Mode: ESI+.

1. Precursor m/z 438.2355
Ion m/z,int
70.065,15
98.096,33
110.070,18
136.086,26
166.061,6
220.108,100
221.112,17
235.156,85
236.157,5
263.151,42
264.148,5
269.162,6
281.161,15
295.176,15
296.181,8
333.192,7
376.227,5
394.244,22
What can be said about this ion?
Precursor loses CO2 to 394.244, C8H13NO5 to 235.156. By mass alone: 98.096 C6H12N+, 70.065 C4H8N+. Commonly read as 70.065 (proline immonium), though other structures fit.

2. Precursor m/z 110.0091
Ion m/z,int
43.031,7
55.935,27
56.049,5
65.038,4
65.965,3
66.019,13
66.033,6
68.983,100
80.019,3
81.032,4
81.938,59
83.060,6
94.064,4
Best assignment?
Likely inorganic or metal-containing ion. Confidence 0.80.

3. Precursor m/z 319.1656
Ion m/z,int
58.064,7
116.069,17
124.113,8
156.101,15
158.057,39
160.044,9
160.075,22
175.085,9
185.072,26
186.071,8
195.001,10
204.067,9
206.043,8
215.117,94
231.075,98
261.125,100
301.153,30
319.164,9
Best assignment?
Likely formula C17H22N2O4 ([M+H]+, ion C17H23N2O4+). Confidence 0.74.
Peak formulas, by exact mass: 58.064 C3H8N+ | 124.113 C8H14N+ | 156.101 C8H14NO2+ | 160.075 C10H10NO+ | 175.085 C10H11N2O+ | 185.072 C11H9N2O+ | 204.067 C11H10NO3+ | 206.043 C10H8NO4+ | 215.117 C13H15N2O+ | 231.075 C12H11N2O3+ | 261.125 C14H17N2O3+ | 301.153 C17H21N2O3+ | 319.164 C17H23N2O4+ (precursor)

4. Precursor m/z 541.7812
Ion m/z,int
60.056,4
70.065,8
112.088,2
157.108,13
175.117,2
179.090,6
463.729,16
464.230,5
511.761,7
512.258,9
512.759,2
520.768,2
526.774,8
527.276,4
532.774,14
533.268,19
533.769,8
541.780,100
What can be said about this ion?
Precursor loses C6H6 to 463.729. By mass alone: 70.065 C4H8N+. Commonly read as 70.065 (proline immonium), though other structures fit.

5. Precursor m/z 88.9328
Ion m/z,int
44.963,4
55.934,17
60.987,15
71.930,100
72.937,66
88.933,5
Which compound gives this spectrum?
Likely inorganic or metal-containing ion. Confidence 0.80.

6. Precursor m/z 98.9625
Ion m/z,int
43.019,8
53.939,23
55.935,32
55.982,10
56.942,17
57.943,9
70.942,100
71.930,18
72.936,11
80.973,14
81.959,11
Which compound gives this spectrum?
Likely inorganic or metal-containing ion. Confidence 0.80.

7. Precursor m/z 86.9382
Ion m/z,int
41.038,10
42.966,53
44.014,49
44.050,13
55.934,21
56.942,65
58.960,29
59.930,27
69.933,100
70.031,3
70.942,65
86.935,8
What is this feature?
No confident match or formula.

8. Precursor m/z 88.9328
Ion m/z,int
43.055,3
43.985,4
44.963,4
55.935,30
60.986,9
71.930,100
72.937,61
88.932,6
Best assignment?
Likely inorganic or metal-containing ion. Confidence 0.80.

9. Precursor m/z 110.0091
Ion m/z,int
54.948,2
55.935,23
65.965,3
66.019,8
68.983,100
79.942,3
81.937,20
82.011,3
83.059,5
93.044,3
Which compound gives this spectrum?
Likely inorganic or metal-containing ion. Confidence 0.80.

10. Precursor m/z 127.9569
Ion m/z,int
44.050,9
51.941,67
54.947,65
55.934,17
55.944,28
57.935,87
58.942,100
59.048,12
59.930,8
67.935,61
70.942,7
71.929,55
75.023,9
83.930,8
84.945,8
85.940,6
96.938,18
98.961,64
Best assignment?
Likely inorganic or metal-containing ion. Confidence 0.80.

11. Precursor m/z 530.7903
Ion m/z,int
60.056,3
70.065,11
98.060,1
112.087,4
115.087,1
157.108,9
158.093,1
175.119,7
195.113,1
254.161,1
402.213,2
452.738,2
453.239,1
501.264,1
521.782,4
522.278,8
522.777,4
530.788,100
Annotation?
Precursor loses C6H6 to 452.738. By mass alone: 115.087 C5H11N2O+, 70.065 C4H8N+. Commonly read as 70.065 (proline immonium), though other structures fit.

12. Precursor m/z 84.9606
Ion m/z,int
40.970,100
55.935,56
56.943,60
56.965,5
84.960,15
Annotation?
Likely inorganic or metal-containing ion. Confidence 0.80.

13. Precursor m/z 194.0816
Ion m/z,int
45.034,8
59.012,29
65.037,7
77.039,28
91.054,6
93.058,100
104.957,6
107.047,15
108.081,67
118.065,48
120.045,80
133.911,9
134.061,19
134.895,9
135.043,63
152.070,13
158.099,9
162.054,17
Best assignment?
[M+H]+ of C10H11NO3; best candidate, uncertain: methyl 4-acetamidobenzoate, COC(=O)c1ccc(NC(C)=O)cc1. Class: Benzene and substituted derivatives. Confidence 0.67.
Peak formulas, by exact mass: 45.034 C2H5O+ | 59.012 C2H3O2+ | 65.037 C5H5+ | 77.039 C6H5+ | 91.054 C7H7+ | 107.047 C7H7O+ | 108.081 C7H10N+ | 118.065 C8H8N+ | 120.045 C7H6NO+ | 134.061 C8H8NO+ | 135.043 C8H7O2+ | 152.070 C8H10NO2+ | 162.054 C9H8NO2+
Candidates for C10H11NO3 [M+H]+, with the chance of each: methyl 4-acetamidobenzoate, COC(=O)c1ccc(NC(C)=O)cc1 (0.67) | something else (0.33)

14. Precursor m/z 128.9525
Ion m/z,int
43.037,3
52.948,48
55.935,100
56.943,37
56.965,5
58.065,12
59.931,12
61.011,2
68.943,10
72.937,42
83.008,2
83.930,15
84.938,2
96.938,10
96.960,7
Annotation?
Likely inorganic or metal-containing ion. Confidence 0.80.

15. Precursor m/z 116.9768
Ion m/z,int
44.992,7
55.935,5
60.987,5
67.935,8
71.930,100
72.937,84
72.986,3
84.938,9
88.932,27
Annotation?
Likely inorganic or metal-containing ion. Confidence 0.80.

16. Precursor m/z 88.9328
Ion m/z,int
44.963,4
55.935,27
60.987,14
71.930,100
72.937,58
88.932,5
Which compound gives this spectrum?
Likely inorganic or metal-containing ion. Confidence 0.80.

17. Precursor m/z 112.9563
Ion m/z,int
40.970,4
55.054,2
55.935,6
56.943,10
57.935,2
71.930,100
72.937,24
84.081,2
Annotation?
Likely inorganic or metal-containing ion. Confidence 0.80.

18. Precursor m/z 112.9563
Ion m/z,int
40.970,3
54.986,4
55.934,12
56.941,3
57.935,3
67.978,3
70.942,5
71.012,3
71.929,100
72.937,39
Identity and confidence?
Likely inorganic or metal-containing ion. Confidence 0.80.

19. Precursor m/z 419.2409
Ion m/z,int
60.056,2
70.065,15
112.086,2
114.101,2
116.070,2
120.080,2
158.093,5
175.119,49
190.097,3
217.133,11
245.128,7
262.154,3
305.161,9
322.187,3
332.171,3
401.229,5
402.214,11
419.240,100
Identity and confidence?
[M+H]+ of C20H30N6O4; probably prolylphenylalanylarginine, NC(N)=NCCCC(NC(=O)C(Cc1ccccc1)NC(=O)C1CCCN1)C(=O)O or a near isomer. Class: Polypeptides. Confidence 0.76.
Peak formulas, by exact mass: 70.065 C4H8N+ | 116.070 C5H10NO2+ | 120.080 C8H10N+ | 158.093 C6H12N3O2+ | 175.119 C6H15N4O2+ | 190.097 C10H12N3O+ | 217.133 C13H17N2O+ | 245.128 C14H17N2O2+ | 262.154 C14H20N3O2+ | 305.161 C15H21N4O3+ | 322.187 C15H24N5O3+ | 332.171 C16H22N5O3+ | 401.229 C20H29N6O3+ | 402.214 C20H28N5O4+ | 419.240 C20H31N6O4+ (precursor)
Candidates for C20H30N6O4 [M+H]+, with the chance of each: prolylphenylalanylarginine, NC(N)=NCCCC(NC(=O)C(Cc1ccccc1)NC(=O)C1CCCN1)C(=O)O (0.76) | something else (0.24)

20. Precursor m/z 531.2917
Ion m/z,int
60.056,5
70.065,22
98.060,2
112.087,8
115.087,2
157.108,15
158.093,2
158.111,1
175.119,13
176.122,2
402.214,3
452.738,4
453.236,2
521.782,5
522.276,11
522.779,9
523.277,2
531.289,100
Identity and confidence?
By mass alone: 115.087 C5H11N2O+, 70.065 C4H8N+. Commonly read as 70.065 (proline immonium), though other structures fit.

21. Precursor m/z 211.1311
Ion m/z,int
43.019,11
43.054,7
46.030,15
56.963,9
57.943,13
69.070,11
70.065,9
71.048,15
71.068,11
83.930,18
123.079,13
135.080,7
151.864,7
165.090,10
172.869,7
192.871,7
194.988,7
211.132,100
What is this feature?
By mass alone: 69.070 C5H9+, 43.054 C3H7+.

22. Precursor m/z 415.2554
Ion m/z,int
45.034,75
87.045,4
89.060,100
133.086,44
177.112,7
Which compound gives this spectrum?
[M+H]+ of C18H38O10, probably Nonaethylene glycol, OCCOCCOCCOCCOCCOCCOCCOCCOCCO. Class: Organooxygen compounds. Confidence 0.72.
Peak formulas, by exact mass: 45.034 C2H5O+ | 87.045 C4H7O2+ | 89.060 C4H9O2+ (*CCOCCO) | 133.086 C6H13O3+ (*CCOCCOCCO) | 177.112 C8H17O4+ (*CCOCCOCCOCCO)
Candidates for C18H38O10 [M+H]+, with the chance of each: Nonaethylene glycol, OCCOCCOCCOCCOCCOCCOCCOCCOCCO (0.72) | something else (0.28)

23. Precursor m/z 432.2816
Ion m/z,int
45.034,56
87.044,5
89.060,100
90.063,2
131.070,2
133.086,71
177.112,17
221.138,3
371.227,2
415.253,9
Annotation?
[M+NH4]+ of C18H38O10, probably Nonaethylene glycol, OCCOCCOCCOCCOCCOCCOCCOCCOCCO. Class: Organooxygen compounds. Confidence 0.81.
Peak formulas, by exact mass: 45.034 C2H5O+ | 87.044 C4H7O2+ | 89.060 C4H9O2+ (*CCOCCO) | 133.086 C6H13O3+ (*CCOCCOCCO) | 177.112 C8H17O4+ (*CCOCCOCCOCCO) | 415.253 C18H39O10+
Candidates for C18H38O10 [M+NH4]+, with the chance of each: Nonaethylene glycol, OCCOCCOCCOCCOCCOCCOCCOCCOCCO (0.81) | something else (0.19)

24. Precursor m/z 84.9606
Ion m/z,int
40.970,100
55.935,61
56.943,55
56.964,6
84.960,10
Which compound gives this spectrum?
Likely inorganic or metal-containing ion. Confidence 0.80.

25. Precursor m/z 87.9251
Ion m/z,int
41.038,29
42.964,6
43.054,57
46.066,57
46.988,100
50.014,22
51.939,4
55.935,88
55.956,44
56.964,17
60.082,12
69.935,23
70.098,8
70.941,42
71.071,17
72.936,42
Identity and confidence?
No confident match or formula.

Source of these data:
Species: Homo sapiens
Instrument: 6545 Q-TOF LC/MS
Dose: 25 uL injection
Project: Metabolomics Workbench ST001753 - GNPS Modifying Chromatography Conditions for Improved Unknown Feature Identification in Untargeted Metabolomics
